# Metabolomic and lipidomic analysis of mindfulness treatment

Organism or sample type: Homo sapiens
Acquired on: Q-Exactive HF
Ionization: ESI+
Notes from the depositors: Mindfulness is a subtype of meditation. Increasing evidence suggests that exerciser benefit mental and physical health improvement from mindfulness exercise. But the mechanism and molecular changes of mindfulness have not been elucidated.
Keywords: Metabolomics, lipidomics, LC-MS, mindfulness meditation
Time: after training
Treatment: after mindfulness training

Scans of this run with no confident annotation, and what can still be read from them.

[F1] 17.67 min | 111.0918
56.0502(1), 69.0453(1) C3H5N2+ (loss of C3H6), 70.0406(13), 70.0657(16) C4H8N+ (loss of C2H3N), 83.0608(4) C4H7N2+ (loss of C2H4)
93.0450(2), 96.0687(5), 111.0918(100) precursor
What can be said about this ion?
Ion formula probably C6H11N2+.

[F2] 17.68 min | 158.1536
57.0706(2) C4H9+, 58.0658(24) C3H8N+, 85.0653(2) C5H9O+ (loss of C4H11N), 95.0858(1) C7H11+ (loss of C2H9NO), 102.0549(1)
102.0918(6) C5H12NO+ (loss of C4H8), 123.1168(7) C9H15+ (loss of H2O + NH3), 125.0794(1), 140.1067(1), 158.1538(100) precursor
Which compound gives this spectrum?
[M+H]+ of C9H19NO, probably 2,2,6,6-Tetramethyl-4-piperidinol, CC1(C)CC(O)CC(C)(C)N1.
Candidates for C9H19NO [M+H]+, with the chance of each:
- 0.76 2,2,6,6-Tetramethyl-4-piperidinol, CC1(C)CC(O)CC(C)(C)N1
- 0.24 other

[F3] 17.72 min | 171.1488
55.0549(4) C4H7+, 72.0449(64) C3H6NO+ (loss of C6H13N), 83.0860(15) C6H11+ (loss of C3H8N2O), 89.0713(79) C3H9N2O+ (loss of C6H10), 135.0912(3)
153.1019(8), 171.1488(100) precursor
Best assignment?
C9H19N2O+; most likely C9H18N2O as [M+H]+. No structure assigned.
Candidates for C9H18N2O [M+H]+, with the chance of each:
- 0.28 3-Cyclohexyl-1,1-dimethylurea, CN(C)C(=O)NC1CCCCC1
- 0.72 other

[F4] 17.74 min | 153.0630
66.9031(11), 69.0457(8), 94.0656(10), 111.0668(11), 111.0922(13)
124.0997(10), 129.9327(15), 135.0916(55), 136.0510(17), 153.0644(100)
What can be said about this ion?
Low-mass fragments fit 111.0668 C4H7N4+, 94.0656 C6H8N+.

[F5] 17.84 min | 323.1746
239.0809(4), 263.1788(3), 265.0970(75) C16H13N2O2+ (loss of C4H10), 280.1205(100) C17H16N2O2+•, 281.1278(27) C17H17N2O2+ (loss of C3H6)
323.1751(96) precursor
Which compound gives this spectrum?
[M+H]+ of C20H22N2O2, probably 1,4-Bis(N-isopropylamino)anthraquinone, CC(C)Nc1ccc(NC(C)C)c2c1C(=O)c1ccccc1C2=O.
Candidates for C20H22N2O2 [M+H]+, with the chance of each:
- 0.82 1,4-Bis(N-isopropylamino)anthraquinone, CC(C)Nc1ccc(NC(C)C)c2c1C(=O)c1ccccc1C2=O
- 0.18 other

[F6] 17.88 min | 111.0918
69.0453(2) C3H5N2+ (loss of C3H6), 70.0406(16), 70.0657(16) C4H8N+ (loss of C2H3N), 82.0531(1), 83.0608(4) C4H7N2+ (loss of C2H4)
93.0451(2), 96.0684(6), 111.0918(100) precursor
Which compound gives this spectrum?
Ion formula probably C6H11N2+.

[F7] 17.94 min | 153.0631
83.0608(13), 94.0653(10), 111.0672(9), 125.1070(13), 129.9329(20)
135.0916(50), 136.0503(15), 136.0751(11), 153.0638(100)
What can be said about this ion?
Low-mass fragments fit 83.0608 C4H7N2+.

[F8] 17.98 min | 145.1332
60.0814(100) C3H10N+ (loss of C4H7NO), 61.0404(23), 103.0868(17) C4H11N2O+ (loss of C3H6), 121.9662(11), 145.1334(32) precursor
Identity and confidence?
[M+H]+ of C7H16N2O; a weak lead is 1,3-Dipropan-2-ylurea, CC(C)NC(=O)NC(C)C or something close to it. Class: Organic carbonic acids and derivatives.
Candidates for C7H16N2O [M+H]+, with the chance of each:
- 0.50 1,3-Dipropan-2-ylurea, CC(C)NC(=O)NC(C)C
- 0.50 other

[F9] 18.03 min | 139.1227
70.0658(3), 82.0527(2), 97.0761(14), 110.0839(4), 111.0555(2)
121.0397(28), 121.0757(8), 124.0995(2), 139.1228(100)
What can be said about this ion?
Ion formula probably C8H15N2+.

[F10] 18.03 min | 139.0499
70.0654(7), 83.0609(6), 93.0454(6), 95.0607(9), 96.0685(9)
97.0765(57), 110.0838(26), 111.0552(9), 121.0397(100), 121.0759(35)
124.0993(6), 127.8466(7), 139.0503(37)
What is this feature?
C6H7N2O2+; most likely C6H6N2O2 as [M+H]+. No structure assigned.

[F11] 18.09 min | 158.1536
57.0705(2) C4H9+, 58.0658(26) C3H8N+, 81.0703(1) C6H9+ (loss of C3H11NO), 85.0651(2) C5H9O+ (loss of C4H11N), 98.9754(1)
102.0916(8) C5H12NO+ (loss of C4H8), 103.0317(1), 116.9864(1), 123.1169(6) C9H15+ (loss of H2O + NH3), 140.1068(2)
140.1431(1), 158.1538(100) precursor
What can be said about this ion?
[M+H]+ of C9H19NO, probably 2,2,6,6-Tetramethyl-4-piperidinol, CC1(C)CC(O)CC(C)(C)N1.
Candidates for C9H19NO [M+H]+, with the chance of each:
- 0.77 2,2,6,6-Tetramethyl-4-piperidinol, CC1(C)CC(O)CC(C)(C)N1
- 0.23 other

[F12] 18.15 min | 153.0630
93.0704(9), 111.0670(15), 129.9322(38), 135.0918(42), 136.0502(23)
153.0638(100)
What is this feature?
Low-mass fragments fit 93.0704 C7H9+.

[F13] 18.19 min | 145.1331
60.0815(100) C3H10N+ (loss of C4H7NO), 61.0403(21), 86.0604(4), 103.0869(12) C4H11N2O+ (loss of C3H6), 121.9659(11)
145.1332(48) precursor
Annotation?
[M+H]+ of C7H16N2O; a weak lead is 1,3-Dipropan-2-ylurea, CC(C)NC(=O)NC(C)C or something close to it.
Candidates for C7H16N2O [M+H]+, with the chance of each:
- 0.50 1,3-Dipropan-2-ylurea, CC(C)NC(=O)NC(C)C
- 0.50 other

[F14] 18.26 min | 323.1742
144.0712(4), 168.0417(3), 208.1689(16), 263.1161(4), 265.0963(80)
280.1199(92) C17H16N2O2+•, 281.1288(28) C17H17N2O2+ (loss of C3H6), 323.1756(100) precursor
Annotation?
[M+H]+ of C20H22N2O2, probably 1,4-Bis(N-isopropylamino)anthraquinone, CC(C)Nc1ccc(NC(C)C)c2c1C(=O)c1ccccc1C2=O.
Candidates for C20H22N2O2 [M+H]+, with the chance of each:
- 0.82 1,4-Bis(N-isopropylamino)anthraquinone, CC(C)Nc1ccc(NC(C)C)c2c1C(=O)c1ccccc1C2=O
- 0.18 other

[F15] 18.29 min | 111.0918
69.0453(1) C3H5N2+ (loss of C3H6), 70.0406(14), 70.0657(16) C4H8N+ (loss of C2H3N), 82.0532(1), 83.0609(4) C4H7N2+ (loss of C2H4)
93.0452(1), 94.0405(1), 96.0684(6), 111.0918(100) precursor
Identity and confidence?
Ion formula probably C6H11N2+.

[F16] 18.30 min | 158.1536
57.0706(1) C4H9+, 58.0658(27) C3H8N+, 59.0411(1), 85.0651(4) C5H9O+ (loss of C4H11N), 98.9755(2)
102.0914(7) C5H12NO+ (loss of C4H8), 116.9855(1), 123.1168(7) C9H15+ (loss of H2O + NH3), 129.8332(1), 134.9963(2)
140.1064(2), 158.1538(100) precursor
Annotation?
[M+H]+ of C9H19NO, probably 2,2,6,6-Tetramethyl-4-piperidinol, CC1(C)CC(O)CC(C)(C)N1.
Candidates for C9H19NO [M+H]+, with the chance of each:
- 0.76 2,2,6,6-Tetramethyl-4-piperidinol, CC1(C)CC(O)CC(C)(C)N1
- 0.24 other
